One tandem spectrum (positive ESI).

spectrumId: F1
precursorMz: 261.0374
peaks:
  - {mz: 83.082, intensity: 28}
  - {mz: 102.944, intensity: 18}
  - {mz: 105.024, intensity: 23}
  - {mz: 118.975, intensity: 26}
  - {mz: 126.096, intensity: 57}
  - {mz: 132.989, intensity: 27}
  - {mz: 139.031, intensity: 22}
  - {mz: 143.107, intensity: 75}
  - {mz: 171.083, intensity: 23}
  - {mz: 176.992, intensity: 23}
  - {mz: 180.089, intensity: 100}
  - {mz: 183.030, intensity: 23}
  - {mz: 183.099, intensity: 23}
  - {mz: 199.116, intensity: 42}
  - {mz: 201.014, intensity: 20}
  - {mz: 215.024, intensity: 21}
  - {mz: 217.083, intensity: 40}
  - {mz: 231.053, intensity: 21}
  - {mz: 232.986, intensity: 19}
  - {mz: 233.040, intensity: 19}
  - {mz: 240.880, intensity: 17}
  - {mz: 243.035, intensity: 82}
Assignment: Precursor loses CO to 233.040, C2H4O2 to 201.014. tR 1.6 min.

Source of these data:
Source: Homo sapiens
Mass spectrometer: maXis
This injection: material: skin; clinical group: healthy
Title: DrugMetabolism
MassIVE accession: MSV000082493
